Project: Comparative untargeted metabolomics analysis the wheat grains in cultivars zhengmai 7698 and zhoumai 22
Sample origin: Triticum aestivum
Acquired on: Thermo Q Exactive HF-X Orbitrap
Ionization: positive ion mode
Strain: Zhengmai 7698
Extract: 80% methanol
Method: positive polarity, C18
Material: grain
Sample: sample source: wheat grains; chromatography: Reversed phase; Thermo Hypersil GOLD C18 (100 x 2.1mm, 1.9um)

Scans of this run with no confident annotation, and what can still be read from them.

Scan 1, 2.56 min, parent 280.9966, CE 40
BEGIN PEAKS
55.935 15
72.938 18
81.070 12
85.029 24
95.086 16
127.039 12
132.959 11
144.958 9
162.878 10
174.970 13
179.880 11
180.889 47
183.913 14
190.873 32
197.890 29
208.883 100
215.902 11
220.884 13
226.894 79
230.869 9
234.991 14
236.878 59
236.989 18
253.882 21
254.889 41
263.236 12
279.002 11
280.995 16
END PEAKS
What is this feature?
Likely inorganic or metal-containing ion. Estimated probability 0.80. The spectrum may be mixed.

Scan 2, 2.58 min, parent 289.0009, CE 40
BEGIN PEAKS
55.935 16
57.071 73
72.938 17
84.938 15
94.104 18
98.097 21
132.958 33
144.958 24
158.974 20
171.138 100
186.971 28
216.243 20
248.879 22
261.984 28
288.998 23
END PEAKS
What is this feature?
Low-mass fragments fit 57.071 C4H9+. The spectrum may be mixed.

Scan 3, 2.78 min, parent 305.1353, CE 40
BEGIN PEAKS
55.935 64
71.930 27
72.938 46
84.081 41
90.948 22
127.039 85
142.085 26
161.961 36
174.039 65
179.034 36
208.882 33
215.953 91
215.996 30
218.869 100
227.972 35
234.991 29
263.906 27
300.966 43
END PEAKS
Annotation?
Low-mass fragments fit 127.039 C6H7O3+, 84.081 C5H10N+. The spectrum may be mixed.

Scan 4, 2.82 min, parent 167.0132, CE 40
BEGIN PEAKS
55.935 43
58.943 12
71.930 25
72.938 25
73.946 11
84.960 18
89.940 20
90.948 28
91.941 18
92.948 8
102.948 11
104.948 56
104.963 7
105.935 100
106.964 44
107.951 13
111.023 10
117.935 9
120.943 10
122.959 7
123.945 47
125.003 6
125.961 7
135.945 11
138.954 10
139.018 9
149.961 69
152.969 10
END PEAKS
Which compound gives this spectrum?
Likely inorganic or metal-containing ion. Estimated probability 0.80. The spectrum may be mixed.

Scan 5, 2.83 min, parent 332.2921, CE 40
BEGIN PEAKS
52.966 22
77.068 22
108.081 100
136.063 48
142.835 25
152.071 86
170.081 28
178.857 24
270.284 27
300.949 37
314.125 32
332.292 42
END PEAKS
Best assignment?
Tentative composition C20H39NNaO+. Another ion of the same compound would help confirm this. Some main peaks are unassigned, so the spectrum may be mixed.

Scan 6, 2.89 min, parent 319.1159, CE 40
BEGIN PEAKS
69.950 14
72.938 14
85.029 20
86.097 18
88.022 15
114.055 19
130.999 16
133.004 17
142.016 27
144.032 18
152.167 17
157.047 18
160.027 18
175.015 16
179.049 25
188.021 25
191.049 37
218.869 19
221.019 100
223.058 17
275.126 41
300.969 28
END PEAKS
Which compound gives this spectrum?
Precursor loses CO2 to 275.126. Low-mass fragments fit 114.055 C5H8NO2+, 86.097 C5H12N+, 85.029 C4H5O2+.

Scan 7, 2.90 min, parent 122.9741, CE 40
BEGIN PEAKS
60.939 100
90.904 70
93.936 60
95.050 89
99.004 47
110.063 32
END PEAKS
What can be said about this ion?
Likely inorganic or metal-containing ion. Estimated probability 0.80. The spectrum may be mixed.

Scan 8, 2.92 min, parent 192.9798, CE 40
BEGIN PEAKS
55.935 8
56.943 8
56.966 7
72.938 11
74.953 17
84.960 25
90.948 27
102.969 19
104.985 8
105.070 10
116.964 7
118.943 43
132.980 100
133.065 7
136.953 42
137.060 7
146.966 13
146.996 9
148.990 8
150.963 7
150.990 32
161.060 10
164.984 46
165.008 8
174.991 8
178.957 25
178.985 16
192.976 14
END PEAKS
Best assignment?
Likely inorganic or metal-containing ion. Estimated probability 0.80. The spectrum may be mixed.

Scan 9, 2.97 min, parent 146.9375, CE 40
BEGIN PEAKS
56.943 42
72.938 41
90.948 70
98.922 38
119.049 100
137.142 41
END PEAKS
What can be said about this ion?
Likely inorganic or metal-containing ion. Estimated probability 0.65. The spectrum may be mixed.

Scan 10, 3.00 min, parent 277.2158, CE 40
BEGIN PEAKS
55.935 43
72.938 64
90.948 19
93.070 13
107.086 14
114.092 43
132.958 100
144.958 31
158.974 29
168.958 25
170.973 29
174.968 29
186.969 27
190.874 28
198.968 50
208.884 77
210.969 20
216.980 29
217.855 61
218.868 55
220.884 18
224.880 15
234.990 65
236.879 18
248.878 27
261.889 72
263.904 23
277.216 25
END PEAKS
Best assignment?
Likely inorganic or metal-containing ion. This scan alone may not settle the call. Estimated probability 0.78. The spectrum may be mixed.

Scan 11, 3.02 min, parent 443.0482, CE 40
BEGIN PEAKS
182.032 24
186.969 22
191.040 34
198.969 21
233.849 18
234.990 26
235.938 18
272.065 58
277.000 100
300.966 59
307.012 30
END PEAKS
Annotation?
Not annotated.

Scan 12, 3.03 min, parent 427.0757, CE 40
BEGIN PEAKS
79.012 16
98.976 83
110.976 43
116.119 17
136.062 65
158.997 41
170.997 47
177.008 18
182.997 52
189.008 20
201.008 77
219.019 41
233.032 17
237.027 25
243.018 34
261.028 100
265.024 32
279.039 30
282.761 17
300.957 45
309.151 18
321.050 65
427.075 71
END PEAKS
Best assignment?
Precursor loses C6H10O5 to 265.024. Low-mass fragments fit 136.062 C5H6N5+, 116.119 C5H14N3+.

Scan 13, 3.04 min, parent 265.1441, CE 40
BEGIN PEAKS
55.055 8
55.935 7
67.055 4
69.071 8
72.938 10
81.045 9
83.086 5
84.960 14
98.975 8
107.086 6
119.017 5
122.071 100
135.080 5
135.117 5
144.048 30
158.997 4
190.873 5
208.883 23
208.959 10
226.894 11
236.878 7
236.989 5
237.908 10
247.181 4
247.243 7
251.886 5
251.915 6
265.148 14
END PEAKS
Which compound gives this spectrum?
Low-mass fragments fit 122.071 C6H8N3+, 107.086 C8H11+, 83.086 C6H11+, 81.045 C4H5N2+, 69.071 C5H9+, 55.055 C4H7+. The spectrum may be mixed.

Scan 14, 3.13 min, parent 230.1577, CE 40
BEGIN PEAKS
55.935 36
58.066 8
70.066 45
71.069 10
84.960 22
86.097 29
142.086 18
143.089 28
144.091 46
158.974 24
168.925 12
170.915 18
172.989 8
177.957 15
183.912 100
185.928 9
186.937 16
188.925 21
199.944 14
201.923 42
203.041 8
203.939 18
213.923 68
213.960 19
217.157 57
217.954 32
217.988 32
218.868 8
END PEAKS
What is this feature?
Composition C11H21N2O3+; not identified further. The selected precursor is its M+1 isotope peak.

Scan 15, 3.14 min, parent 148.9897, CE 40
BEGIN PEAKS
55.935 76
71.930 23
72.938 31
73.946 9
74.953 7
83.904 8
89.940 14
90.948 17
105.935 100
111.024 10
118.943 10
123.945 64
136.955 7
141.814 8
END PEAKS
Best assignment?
Likely inorganic or metal-containing ion. Estimated probability 0.80. The spectrum may be mixed.

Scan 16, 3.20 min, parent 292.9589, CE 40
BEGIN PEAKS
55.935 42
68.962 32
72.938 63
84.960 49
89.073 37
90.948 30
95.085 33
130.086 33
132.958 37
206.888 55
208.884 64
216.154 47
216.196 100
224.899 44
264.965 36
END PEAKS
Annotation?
Likely inorganic or metal-containing ion. Estimated probability 0.65. The spectrum may be mixed.

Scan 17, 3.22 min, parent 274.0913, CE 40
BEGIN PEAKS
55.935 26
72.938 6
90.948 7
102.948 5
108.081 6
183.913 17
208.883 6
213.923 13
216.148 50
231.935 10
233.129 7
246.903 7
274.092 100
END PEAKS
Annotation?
Likely inorganic or metal-containing ion. This scan alone may not settle the call. Estimated probability 0.78.

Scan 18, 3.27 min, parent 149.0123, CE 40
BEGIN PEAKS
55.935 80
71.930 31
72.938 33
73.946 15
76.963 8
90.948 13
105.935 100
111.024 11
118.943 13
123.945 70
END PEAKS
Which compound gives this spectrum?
Likely inorganic or metal-containing ion. Estimated probability 0.80. The spectrum may be mixed.

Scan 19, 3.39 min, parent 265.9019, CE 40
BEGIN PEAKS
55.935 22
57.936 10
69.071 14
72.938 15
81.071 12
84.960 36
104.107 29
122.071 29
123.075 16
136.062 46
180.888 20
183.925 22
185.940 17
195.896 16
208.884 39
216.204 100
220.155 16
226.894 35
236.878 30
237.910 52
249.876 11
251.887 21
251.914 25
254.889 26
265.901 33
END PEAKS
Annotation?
Likely inorganic or metal-containing ion. Estimated probability 0.80. The spectrum may be mixed.
